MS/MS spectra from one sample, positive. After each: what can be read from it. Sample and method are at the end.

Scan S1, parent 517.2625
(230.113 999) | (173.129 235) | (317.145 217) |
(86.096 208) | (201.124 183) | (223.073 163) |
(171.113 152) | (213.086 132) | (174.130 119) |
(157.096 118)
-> Low-mass fragments fit 86.096 C5H12N+. Elutes at 1.3 min.

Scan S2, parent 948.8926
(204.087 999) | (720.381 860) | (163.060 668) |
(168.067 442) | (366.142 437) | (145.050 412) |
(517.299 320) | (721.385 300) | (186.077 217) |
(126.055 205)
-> Low-mass fragments fit 126.055 C6H8NO2+. Elutes at 2.4 min.

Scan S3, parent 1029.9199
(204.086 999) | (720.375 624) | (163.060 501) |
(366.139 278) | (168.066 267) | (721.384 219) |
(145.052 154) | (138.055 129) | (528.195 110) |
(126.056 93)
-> Low-mass fragments fit 168.066 C8H10NO3+, 138.055 C7H8NO2+, 126.056 C6H8NO2+. Elutes at 2.4 min.

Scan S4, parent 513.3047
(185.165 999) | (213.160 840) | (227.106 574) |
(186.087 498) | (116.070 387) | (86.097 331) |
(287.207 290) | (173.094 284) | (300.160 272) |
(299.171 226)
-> Likely formula C23H40N6O7 ([M+H]+, ion C23H41N6O7+). Elutes at 2.8 min.
Peak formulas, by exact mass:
m/z 86.097 C5H12N+
m/z 116.070 C5H10NO2+
m/z 185.165 C10H21N2O+
m/z 186.087 C7H12N3O3+
m/z 213.160 C11H21N2O2+
m/z 287.207 C13H27N4O3+
m/z 299.171 C13H23N4O4+

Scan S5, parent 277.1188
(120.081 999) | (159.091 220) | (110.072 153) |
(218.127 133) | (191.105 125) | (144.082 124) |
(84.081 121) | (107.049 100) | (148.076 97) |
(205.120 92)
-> Likely formula C14H16N2O4 ([M+H]+, ion C14H17N2O4+). Class: Carboxylic acids and derivatives. Elutes at 1.4 min.
Structure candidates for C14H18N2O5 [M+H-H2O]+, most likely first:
Glutamylphenylalanine, NC(CCC(=O)NC(Cc1ccccc1)C(=O)O)C(=O)O: 0.12
something else: 0.88
Peak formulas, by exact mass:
m/z 84.081 C5H10N+ (loss of C9H7NO4)
m/z 107.049 C7H7O+ (loss of C7H10N2O3)
m/z 120.081 C8H10N+ (loss of C6H7NO4)
m/z 144.082 C10H10N+ (loss of C4H7NO4)
m/z 148.076 C9H10NO+ (loss of C5H7NO3)
m/z 159.091 C10H11N2+ (loss of C4H6O4)

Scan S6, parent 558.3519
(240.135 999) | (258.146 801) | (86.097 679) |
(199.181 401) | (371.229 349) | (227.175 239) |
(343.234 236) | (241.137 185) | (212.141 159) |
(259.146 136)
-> Best ion formula, uncertain: C26H48N5O8+. The call may need more than this one scan. Elutes at 3.5 min.
Peak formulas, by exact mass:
m/z 86.097 C5H12N+
m/z 199.181 C11H23N2O+
m/z 240.135 C11H18N3O3+
m/z 258.146 C11H20N3O4+
m/z 343.234 C16H31N4O4+
m/z 371.229 C17H31N4O5+ (loss of C9H17NO3)

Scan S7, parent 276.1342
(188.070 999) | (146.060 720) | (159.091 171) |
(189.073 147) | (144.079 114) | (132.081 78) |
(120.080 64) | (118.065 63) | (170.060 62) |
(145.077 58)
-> Composition C14H18N3O3+; not identified further. Elutes at 2.2 min.

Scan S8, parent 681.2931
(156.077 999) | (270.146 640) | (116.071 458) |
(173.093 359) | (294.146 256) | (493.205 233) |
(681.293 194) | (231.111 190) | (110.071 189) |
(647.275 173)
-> Low-mass fragments fit 173.093 C7H13N2O3+, 116.071 C5H10NO2+, 110.071 C5H8N3+. Elutes at 3.0 min.

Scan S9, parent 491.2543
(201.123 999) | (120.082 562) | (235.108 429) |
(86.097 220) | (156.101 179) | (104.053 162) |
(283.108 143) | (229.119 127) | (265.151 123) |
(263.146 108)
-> Best ion formula, uncertain: C21H39N4O7S+. Elutes at 3.6 min.
Peak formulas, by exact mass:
m/z 86.097 C5H12N+
m/z 104.053 C4H10NS+
m/z 120.082 C8H10N+
m/z 156.101 C8H14NO2+
m/z 201.123 C9H17N2O3+
m/z 229.119 C10H17N2O4+
m/z 235.108 C12H15N2O3+
m/z 263.146 C16H23OS+
m/z 265.151 C9H21N4O5+
m/z 283.108 C8H19N4O5S+

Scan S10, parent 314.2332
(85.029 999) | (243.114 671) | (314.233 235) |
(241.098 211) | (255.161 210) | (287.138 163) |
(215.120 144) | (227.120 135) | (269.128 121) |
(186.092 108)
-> Composition C17H32NO4+; not identified further. Much of the strong signal is not assigned to this ion. Elutes at 4.5 min.

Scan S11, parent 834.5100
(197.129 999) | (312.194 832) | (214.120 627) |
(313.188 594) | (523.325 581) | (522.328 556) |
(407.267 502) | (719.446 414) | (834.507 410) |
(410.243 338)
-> Best ion formula, uncertain: C40H68N9O10+. Another ion of the same compound would help confirm this. Elutes at 4.0 min.
Peak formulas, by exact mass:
m/z 197.129 C10H17N2O2+
m/z 834.507 C40H68N9O10+ (precursor)

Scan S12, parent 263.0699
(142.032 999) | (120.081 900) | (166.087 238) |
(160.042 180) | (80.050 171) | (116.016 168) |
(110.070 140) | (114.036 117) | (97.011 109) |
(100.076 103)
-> Low-mass fragments fit 120.081 C8H10N+, 100.076 C5H10NO+, 80.050 C5H6N+. Formula candidates: C9H15N2O5S+ 0.48. Elutes at 0.6 min.

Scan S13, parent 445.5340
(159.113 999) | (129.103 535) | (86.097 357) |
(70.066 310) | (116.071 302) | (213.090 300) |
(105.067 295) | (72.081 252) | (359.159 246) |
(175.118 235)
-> Low-mass fragments fit 159.113 C7H15N2O2+, 116.071 C5H10NO2+, 72.081 C4H10N+, 70.066 C4H8N+. Elutes at 2.7 min.

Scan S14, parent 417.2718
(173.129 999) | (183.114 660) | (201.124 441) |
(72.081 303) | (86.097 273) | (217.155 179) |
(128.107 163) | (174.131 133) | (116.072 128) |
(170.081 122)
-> Likely formula C19H36N4O6 ([M+H]+, ion C19H37N4O6+). Elutes at 2.9 min.
Peak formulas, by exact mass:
m/z 72.081 C4H10N+
m/z 86.097 C5H12N+
m/z 116.072 C5H10NO2+
m/z 128.107 C7H14NO+
m/z 170.081 C8H12NO3+
m/z 173.129 C8H17N2O2+
m/z 201.124 C9H17N2O3+
m/z 217.155 C10H21N2O3+

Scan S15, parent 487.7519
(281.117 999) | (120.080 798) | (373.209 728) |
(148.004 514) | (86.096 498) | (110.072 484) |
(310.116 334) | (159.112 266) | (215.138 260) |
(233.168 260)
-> Low-mass fragments fit 86.096 C5H12N+. Elutes at 3.4 min.

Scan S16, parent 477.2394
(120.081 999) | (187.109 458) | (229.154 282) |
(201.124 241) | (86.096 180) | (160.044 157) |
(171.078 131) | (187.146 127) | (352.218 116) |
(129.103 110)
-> Low-mass fragments fit 129.103 C6H13N2O+, 120.081 C8H10N+, 86.096 C5H12N+. Elutes at 3.4 min.

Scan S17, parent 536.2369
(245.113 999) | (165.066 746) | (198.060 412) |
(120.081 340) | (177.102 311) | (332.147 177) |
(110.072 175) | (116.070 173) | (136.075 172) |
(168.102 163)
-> Likely formula C24H33N5O9 ([M+H]+, ion C24H34N5O9+). This scan alone may not settle the call. Elutes at 2.8 min.
Structure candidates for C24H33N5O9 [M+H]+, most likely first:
NCC(=O)NC(Cc1ccccc1)C(=O)NC(CO)C(=O)N1CCCC1C(=O)NC(CCC(=O)O)C(=O)O (in silico): 0.16
something else: 0.84
Peak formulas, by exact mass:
m/z 110.072 C5H8N3+
m/z 116.070 C5H10NO2+
m/z 120.081 C8H10N+
m/z 136.075 C8H10NO+
m/z 165.066 C8H9N2O2+
m/z 168.102 C9H14NO2+
m/z 177.102 C10H13N2O+
m/z 245.113 C10H17N2O5+

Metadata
Sample origin: Acinonyx jubatus
Acquired on: maXis
Treatment: original diet (Special Beef)
Material: feces
Method: C18 positive ESI maXis
Health: healthy
Project: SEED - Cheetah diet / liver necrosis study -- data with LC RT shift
